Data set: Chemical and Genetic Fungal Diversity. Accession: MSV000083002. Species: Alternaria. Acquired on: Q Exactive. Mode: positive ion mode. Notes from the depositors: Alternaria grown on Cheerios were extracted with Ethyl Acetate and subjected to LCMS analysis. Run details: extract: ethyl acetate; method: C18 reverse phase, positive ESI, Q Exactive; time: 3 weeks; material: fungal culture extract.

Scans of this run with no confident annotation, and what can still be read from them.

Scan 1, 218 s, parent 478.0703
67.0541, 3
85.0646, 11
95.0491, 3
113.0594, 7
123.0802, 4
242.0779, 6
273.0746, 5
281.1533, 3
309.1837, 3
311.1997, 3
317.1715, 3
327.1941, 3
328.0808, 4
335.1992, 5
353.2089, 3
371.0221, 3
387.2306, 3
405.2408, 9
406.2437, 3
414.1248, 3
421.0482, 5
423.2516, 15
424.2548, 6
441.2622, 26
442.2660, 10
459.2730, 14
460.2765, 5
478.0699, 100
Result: The ion is C18H21N3NaO7S2+. This ion alone may not settle the call.

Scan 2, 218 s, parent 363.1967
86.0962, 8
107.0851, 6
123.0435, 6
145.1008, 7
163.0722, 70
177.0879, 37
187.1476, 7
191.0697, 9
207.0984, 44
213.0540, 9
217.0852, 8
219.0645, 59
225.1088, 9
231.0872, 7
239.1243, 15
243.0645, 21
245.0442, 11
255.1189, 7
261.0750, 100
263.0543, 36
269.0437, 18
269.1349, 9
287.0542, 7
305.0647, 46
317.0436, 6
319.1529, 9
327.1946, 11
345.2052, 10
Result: Tentative composition C13H27N6O6+. This scan alone may not settle the call. Much of the strong signal is not assigned to this ion.

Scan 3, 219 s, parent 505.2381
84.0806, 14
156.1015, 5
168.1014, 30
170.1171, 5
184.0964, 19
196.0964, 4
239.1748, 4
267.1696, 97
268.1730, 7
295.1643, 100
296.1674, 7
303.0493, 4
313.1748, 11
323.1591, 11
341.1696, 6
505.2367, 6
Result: Ranked ion formulas (unconfirmed): C22H37N2O11+ 0.79; C23H41N2O6S2+ 0.11. If right, neutral C22H36N2O11, [M+H]+. If C22H37N2O11+: main product ions: 295.1643 C15H23N2O4+, 267.1696 C14H23N2O3+, 184.0964 C9H14NO3+, 168.1014 C9H14NO2+.

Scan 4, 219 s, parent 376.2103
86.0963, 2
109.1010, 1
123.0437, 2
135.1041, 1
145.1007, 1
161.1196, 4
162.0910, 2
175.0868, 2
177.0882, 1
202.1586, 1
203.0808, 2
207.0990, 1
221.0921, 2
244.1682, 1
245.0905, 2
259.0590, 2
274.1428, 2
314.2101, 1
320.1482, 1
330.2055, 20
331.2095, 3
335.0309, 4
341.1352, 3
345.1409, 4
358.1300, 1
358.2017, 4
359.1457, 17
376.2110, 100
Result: Precursor loses CH2O2 to 330.2055. Tentative composition C21H30NO5+. This scan alone may not settle the call.

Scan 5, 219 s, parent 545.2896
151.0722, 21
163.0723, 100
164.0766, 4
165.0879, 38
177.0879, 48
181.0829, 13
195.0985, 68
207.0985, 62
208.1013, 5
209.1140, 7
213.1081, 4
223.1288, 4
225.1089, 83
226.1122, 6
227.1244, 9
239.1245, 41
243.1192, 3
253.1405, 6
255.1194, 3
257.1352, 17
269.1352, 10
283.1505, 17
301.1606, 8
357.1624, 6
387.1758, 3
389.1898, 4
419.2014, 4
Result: Ranked ion formulas (unconfirmed): C29H46NaO6S+ 0.09.

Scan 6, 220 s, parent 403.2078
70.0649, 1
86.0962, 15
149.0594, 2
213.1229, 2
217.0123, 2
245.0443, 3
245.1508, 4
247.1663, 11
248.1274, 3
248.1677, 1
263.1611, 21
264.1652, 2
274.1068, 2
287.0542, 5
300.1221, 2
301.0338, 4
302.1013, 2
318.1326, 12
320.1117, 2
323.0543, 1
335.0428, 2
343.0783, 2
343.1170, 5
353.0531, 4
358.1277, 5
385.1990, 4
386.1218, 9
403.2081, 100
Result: Low-mass fragments fit 86.0962 C5H12N+, 70.0649 C4H8N+. Possible markers: 86.0962 (leucine or isoleucine immonium).

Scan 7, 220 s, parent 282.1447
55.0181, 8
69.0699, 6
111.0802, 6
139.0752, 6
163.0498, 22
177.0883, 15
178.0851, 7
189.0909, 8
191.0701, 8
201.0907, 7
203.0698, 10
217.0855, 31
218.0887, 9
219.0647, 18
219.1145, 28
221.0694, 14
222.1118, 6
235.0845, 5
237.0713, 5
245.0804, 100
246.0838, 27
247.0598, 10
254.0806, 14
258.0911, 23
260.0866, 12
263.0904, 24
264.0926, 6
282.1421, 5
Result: Tentative composition C13H20N3O4+. This scan alone may not settle the call. Much of the strong signal is not assigned to this ion.

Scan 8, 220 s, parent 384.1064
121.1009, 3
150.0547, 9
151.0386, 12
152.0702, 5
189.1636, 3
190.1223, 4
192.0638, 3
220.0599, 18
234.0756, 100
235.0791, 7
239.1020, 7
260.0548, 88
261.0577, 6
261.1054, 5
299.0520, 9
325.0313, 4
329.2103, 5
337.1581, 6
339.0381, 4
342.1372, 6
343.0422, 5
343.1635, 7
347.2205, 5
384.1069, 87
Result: Likely formula C20H17NO7 ([M+H]+, ion C20H18NO7+). Estimated probability 0.76.

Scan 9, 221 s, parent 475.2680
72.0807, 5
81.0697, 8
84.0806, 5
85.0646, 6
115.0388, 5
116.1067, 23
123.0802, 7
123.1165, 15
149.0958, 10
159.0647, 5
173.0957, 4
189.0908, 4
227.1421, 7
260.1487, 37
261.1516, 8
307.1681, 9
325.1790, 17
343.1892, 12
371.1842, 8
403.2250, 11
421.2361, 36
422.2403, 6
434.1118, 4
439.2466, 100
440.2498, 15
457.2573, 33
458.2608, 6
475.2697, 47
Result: Precursor loses H2O to 457.2573, 2 H2O to 439.2466, 3 H2O to 421.2361. Assigned ions: 457.2573 C27H37O6+, 439.2466 C27H35O5+, 421.2361 C27H33O4+, 325.1790 C21H25O3+. Tentative composition C27H39O7+. Estimated probability 0.89.

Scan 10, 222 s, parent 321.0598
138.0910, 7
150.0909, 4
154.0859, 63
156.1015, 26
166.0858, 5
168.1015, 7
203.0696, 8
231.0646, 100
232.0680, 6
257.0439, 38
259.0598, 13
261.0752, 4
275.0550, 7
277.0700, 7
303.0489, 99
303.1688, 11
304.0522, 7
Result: Precursor loses H2O to 303.0489, CH2O2 + H2O to 257.0439. [M+H]+ of C15H12O8; a weak lead is alternarian acid, COc1cc(O)c(C(=O)O)c(-c2c(C)cc(C(=O)O)oc2=O)c1 or something close to it. Estimated probability 0.51.

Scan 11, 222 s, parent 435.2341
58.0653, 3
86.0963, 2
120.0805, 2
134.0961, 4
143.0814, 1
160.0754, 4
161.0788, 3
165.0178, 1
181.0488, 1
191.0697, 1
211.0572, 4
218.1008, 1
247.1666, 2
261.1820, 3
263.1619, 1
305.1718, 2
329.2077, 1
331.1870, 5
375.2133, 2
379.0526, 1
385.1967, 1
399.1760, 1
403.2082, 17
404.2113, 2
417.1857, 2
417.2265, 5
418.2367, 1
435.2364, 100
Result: Precursor loses CH4O to 403.2082, C2H4O2 to 375.2133. Low-mass fragments fit 143.0814 C6H11N2O2+, 134.0961 C9H12N+, 120.0805 C8H10N+, 86.0963 C5H12N+, 58.0653 C3H8N+.

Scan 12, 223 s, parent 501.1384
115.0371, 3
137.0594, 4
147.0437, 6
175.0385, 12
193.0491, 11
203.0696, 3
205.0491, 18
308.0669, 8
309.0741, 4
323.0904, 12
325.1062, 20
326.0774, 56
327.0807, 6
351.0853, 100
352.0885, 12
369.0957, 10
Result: Precursor loses C6H8O6 to 325.1062. Fragments: 351.0853 C20H15O6+, 325.1062 C19H17O5+, 205.0491 C11H9O4+, 175.0385 C10H7O3+. Likely formula C25H24O11 ([M+H]+, ion C25H25O11+). Estimated probability 0.75.

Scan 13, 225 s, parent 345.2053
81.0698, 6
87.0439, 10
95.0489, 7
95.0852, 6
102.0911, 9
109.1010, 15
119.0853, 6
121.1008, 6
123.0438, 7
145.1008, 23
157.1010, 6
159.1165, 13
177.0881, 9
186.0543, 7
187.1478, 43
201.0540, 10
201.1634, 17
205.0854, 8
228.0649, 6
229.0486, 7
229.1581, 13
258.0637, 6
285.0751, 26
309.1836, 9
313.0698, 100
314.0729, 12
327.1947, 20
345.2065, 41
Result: Precursor loses H2O to 327.1947. Main product ions: 327.1947 C21H27O3+, 201.1634 C15H21+, 187.1478 C14H19+, 145.1008 C11H13+. Likely formula C21H28O4 ([M+H]+, ion C21H29O4+). Estimated probability 0.83.

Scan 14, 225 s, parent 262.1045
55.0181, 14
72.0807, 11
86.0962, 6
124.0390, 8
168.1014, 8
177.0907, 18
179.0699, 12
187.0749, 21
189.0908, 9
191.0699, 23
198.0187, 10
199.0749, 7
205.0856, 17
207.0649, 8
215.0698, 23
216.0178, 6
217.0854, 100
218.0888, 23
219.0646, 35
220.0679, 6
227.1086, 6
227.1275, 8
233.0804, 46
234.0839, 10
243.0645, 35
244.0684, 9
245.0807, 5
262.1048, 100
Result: Tentative composition C12H17NNaO4+. This scan alone may not settle the call.

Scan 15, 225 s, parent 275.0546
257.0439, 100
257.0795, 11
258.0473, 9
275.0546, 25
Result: Precursor loses H2O to 257.0439. Tentative composition C14H11O6+. Estimated probability 0.67.

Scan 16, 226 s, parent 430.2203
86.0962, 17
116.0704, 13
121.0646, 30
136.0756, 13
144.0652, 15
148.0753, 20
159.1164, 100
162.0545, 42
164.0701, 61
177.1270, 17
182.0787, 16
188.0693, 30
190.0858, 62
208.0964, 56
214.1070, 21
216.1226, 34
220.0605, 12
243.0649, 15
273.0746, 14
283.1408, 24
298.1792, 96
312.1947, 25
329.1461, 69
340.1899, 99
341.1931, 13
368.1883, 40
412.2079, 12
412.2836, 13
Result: Precursor loses C5H8O4 to 298.1792. Tentative composition C24H32NO6+. This scan alone may not settle the call. Estimated probability 0.87.

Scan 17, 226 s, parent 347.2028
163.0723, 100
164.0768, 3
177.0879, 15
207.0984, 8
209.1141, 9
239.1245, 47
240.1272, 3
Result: Fragments: 177.0879 C7H9N6+, 163.0723 C6H7N6+. Tentatively COCNc1nc(N(COC)COC)nc(N(COC)COC)n1 (C13H26N6O5, [M+H]+). Class: Triazines. Estimated probability 0.69.
Candidates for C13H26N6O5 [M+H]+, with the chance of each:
- COCNc1nc(N(COC)COC)nc(N(COC)COC)n1 (0.69)
- not listed (0.31)

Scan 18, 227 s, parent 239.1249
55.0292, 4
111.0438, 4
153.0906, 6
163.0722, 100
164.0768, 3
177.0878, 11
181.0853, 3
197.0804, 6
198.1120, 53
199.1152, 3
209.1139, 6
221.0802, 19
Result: Tentative composition C11H20NaO4+. This ion alone may not settle the call. Estimated probability 0.88.

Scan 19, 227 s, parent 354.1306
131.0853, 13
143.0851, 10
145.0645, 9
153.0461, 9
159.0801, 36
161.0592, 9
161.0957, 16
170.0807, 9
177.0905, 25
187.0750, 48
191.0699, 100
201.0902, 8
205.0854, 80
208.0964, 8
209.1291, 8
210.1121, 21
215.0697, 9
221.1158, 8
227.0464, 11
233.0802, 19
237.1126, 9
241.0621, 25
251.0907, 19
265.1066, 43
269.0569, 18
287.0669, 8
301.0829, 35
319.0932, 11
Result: Probably not a sample metabolite as such: calcium adduct ion, CaC11H26N2O8+. Estimated probability 0.66.
